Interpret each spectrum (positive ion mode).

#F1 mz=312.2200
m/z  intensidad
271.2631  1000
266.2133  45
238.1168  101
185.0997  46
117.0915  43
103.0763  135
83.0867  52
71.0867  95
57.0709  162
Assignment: By mass alone: 103.0763 C5H11O2+, 57.0709 C4H9+. RT = 3458 s

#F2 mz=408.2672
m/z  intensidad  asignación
408.2654  1000  C25H34N3O2+ (precursor)
403.7796  22
390.2554  144  C25H32N3O+ (H2O lost)
376.2402  132  C24H30N3O+ (CH4O lost)
339.3223  22
240.1150  85  C14H14N3O+
67.0634  19
51.0006  18
50.9136  18
Assignment: Best ion formula, uncertain: C25H34N3O2+. This scan alone may not settle the call. RT = 3453 s.
Chance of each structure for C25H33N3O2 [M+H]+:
Premarineosin A, COC1=CC(c2ccc[nH]2)=NC12OC(C)CC1CCCCCCCc3ccc([nH]3)C12, p=27%
COC1=CC(c2ccc[nH]2)=NC1=Cc1ccc(CCCCCCCCCC(C)=O)[nH]1, p=5%
something else, p=68%

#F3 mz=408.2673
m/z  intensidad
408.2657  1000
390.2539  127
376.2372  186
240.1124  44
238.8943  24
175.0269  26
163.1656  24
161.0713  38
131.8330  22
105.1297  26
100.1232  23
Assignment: Best ion formula, uncertain: C25H34N3O2+. This scan alone may not settle the call. RT = 3455 s

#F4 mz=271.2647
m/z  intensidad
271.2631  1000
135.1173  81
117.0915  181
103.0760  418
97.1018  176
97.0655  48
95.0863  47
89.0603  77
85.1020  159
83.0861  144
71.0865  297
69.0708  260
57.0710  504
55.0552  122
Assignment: By mass alone: 117.0915 C6H13O2+, 103.0760 C5H11O2+, 97.1018 C7H13+, 89.0603 C4H9O2+, 85.1020 C6H13+, 83.0861 C6H11+, 71.0865 C5H11+, 69.0708 C5H9+, 55.0552 C4H7+. Commonly read as 89.0603 (polyethylene glycol unit), though other structures fit. RT = 3451 s

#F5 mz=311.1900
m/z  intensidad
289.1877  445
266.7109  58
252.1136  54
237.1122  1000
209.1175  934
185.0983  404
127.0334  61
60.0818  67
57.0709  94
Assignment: By mass alone: 60.0818 C3H10N+, 57.0709 C4H9+. RT = 3461 s

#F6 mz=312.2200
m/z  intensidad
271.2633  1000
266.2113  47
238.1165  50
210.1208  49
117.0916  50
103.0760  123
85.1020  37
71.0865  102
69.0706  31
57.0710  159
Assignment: By mass alone: 103.0760 C5H11O2+, 71.0865 C5H11+. RT = 3455 s

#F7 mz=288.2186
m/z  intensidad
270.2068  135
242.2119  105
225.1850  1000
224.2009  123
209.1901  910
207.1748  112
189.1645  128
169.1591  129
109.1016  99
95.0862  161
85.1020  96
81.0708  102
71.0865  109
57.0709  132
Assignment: Ion formula C15H30NO4+; adduct and structure open. RT = 3450 s

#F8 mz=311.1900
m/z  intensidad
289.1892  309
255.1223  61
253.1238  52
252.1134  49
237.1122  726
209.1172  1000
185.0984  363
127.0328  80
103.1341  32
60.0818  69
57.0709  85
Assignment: By mass alone: 60.0818 C3H10N+, 57.0709 C4H9+. RT = 3459 s

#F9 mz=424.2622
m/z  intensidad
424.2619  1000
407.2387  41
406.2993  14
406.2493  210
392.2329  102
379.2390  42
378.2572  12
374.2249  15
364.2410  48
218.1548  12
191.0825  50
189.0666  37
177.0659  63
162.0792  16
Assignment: Best ion formula, uncertain: C25H34N3O3+. This scan alone may not settle the call. RT = 3454 s

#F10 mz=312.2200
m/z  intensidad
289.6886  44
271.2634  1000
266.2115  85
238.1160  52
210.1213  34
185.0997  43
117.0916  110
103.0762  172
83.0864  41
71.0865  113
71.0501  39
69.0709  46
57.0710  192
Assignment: By mass alone: 103.0762 C5H11O2+, 71.0865 C5H11+. RT = 3462 s

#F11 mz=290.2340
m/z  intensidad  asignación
254.2108  447
236.2013  232
227.2014  125  C14H27O2+ (CH5NO2 lost)
226.2164  1000
209.1900  709
191.1796  455
183.1747  761  C12H23O+
123.1173  126  C9H15+
121.1016  279  C9H13+
109.1015  434  C8H13+
95.0862  660  C7H11+
81.0708  317  C6H9+
71.0866  133  C5H11+
67.0553  268  C5H7+
Assignment: Ion formula C15H32NO4+; adduct and structure open. RT = 3459 s

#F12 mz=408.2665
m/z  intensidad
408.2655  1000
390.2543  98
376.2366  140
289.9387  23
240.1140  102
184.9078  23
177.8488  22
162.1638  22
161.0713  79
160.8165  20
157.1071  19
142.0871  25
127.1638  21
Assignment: Best ion formula, uncertain: C25H34N3O2+. This scan alone may not settle the call. RT = 3462 s

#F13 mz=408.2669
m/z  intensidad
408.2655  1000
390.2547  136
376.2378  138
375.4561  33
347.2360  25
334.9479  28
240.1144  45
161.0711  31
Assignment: Best ion formula, uncertain: C25H34N3O2+. This scan alone may not settle the call. RT = 3456 s

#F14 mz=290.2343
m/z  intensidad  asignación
254.2120  694  C15H28NO2+ (2 H2O lost)
236.2019  299  C15H26NO+ (3 H2O lost)
226.2167  1000
209.1904  681  C14H25O+ (CH7NO3 lost)
191.1799  392  C14H23+ (CH9NO4 lost)
183.1746  761  C12H23O+
135.1173  292  C10H15+
121.1013  329  C9H13+
109.1018  447  C8H13+
95.0861  650  C7H11+
83.0863  252  C6H11+
81.0707  280  C6H9+
67.0552  283  C5H7+
57.0709  260  C4H9+
Assignment: Ion C15H32NO4+, likely [M+H]+ of C15H31NO4; structure open. RT = 3456 s

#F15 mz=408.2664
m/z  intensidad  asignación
408.2656  1000  C25H34N3O2+ (precursor)
390.2557  110  C25H32N3O+ (H2O lost)
376.2401  170  C24H30N3O+ (CH4O lost)
240.1140  25  C14H14N3O+
161.0714  94  C9H9N2O+
159.8933  23
Assignment: Ion C25H34N3O2+, likely [M+H]+ of C25H33N3O2; structure open. This scan alone may not settle the call. RT = 3460 s.
Chance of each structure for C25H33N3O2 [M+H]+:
Premarineosin A, COC1=CC(c2ccc[nH]2)=NC12OC(C)CC1CCCCCCCc3ccc([nH]3)C12, p=27%
COC1=CC(c2ccc[nH]2)=NC1=Cc1ccc(CCCCCCCCCC(C)=O)[nH]1, p=5%
something else, p=68%

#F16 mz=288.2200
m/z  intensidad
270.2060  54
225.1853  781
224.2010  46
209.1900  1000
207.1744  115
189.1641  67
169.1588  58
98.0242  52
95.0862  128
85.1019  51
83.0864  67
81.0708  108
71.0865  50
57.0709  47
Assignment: By mass alone: 95.0862 C7H11+, 85.1019 C6H13+, 83.0864 C6H11+, 81.0708 C6H9+. RT = 3452 s

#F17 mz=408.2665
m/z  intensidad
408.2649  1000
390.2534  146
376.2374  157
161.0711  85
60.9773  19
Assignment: Best ion formula, uncertain: C25H34N3O2+. This scan alone may not settle the call. RT = 3459 s

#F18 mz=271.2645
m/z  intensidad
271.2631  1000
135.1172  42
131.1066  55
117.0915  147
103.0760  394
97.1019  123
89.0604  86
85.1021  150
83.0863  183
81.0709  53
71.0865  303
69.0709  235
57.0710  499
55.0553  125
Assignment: By mass alone: 117.0915 C6H13O2+, 103.0760 C5H11O2+, 97.1019 C7H13+, 89.0604 C4H9O2+, 85.1021 C6H13+, 83.0863 C6H11+, 71.0865 C5H11+, 69.0709 C5H9+. Commonly read as 89.0604 (polyethylene glycol unit), though other structures fit. RT = 3462 s

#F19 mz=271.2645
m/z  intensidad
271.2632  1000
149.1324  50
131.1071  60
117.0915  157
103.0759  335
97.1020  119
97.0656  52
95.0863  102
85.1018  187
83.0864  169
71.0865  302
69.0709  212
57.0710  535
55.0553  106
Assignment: By mass alone: 131.1071 C7H15O2+, 117.0915 C6H13O2+, 103.0759 C5H11O2+, 97.1020 C7H13+, 85.1018 C6H13+, 83.0864 C6H11+, 71.0865 C5H11+, 69.0709 C5H9+. RT = 3463 s

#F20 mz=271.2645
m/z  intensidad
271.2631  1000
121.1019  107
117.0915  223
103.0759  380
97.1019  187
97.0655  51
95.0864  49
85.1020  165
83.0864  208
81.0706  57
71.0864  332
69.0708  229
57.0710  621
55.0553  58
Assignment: By mass alone: 117.0915 C6H13O2+, 103.0759 C5H11O2+, 97.1019 C7H13+, 85.1020 C6H13+, 83.0864 C6H11+, 71.0864 C5H11+, 69.0708 C5H9+. RT = 3459 s

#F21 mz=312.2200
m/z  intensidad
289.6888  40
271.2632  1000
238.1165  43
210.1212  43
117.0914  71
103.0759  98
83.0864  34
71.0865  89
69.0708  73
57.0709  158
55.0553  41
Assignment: By mass alone: 103.0759 C5H11O2+, 71.0865 C5H11+, 69.0708 C5H9+. RT = 3460 s

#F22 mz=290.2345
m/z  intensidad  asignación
254.2122  640  C15H28NO2+ (2 H2O lost)
236.2020  256  C15H26NO+ (3 H2O lost)
226.2165  1000
209.1903  647  C14H25O+ (CH7NO3 lost)
191.1799  346  C14H23+ (CH9NO4 lost)
183.1746  800  C12H23O+
135.1172  115  C10H15+
121.1017  225  C9H13+
109.1020  442  C8H13+
95.0862  773  C7H11+
83.0864  211  C6H11+
81.0708  270  C6H9+
67.0552  231  C5H7+
57.0709  232  C4H9+
Assignment: Ion C15H32NO4+, likely [M+H]+ of C15H31NO4; structure open. RT = 3453 s

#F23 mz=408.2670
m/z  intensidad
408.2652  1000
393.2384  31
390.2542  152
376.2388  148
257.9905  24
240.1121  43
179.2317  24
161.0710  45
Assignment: Best ion formula, uncertain: C25H34N3O2+. This scan alone may not settle the call. RT = 3450 s

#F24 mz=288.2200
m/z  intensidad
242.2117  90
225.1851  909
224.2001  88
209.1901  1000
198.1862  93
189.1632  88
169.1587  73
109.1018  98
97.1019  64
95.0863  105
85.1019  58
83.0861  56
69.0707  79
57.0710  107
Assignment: By mass alone: 109.1018 C8H13+, 97.1019 C7H13+, 95.0863 C7H11+, 85.1019 C6H13+, 83.0861 C6H11+, 69.0707 C5H9+. RT = 3453 s

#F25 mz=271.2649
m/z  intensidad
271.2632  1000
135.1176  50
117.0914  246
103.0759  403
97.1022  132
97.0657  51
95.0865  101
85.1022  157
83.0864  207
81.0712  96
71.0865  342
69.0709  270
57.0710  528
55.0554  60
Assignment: By mass alone: 103.0759 C5H11O2+, 97.1022 C7H13+, 85.1022 C6H13+, 83.0864 C6H11+, 71.0865 C5H11+, 69.0709 C5H9+. RT = 3456 s

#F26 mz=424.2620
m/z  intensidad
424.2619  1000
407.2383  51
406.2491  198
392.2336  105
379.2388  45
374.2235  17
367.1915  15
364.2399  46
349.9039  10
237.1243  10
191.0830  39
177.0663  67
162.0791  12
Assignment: Best ion formula, uncertain: C25H34N3O3+. This scan alone may not settle the call. RT = 3451 s

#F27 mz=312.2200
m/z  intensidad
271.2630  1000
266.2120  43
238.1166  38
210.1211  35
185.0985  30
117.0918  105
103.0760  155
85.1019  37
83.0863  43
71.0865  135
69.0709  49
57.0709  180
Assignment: By mass alone: 103.0760 C5H11O2+, 71.0865 C5H11+. RT = 3456 s

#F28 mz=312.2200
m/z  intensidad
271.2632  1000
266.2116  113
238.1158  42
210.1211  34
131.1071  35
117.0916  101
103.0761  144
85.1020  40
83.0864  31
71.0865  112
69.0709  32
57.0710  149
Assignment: By mass alone: 103.0761 C5H11O2+, 71.0865 C5H11+. RT = 3453 s

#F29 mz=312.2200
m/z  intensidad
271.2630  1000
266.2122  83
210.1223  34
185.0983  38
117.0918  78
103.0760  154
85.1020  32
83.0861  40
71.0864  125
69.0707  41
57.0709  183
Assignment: By mass alone: 103.0760 C5H11O2+, 71.0864 C5H11+. RT = 3464 s

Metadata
Sample origin: Streptomyces coelicolor
Acquired on: Diones UltiMate 3000
Preparation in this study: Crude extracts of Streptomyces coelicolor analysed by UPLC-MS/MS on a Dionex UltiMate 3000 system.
Study: Streptomyces data August 2019
Accession: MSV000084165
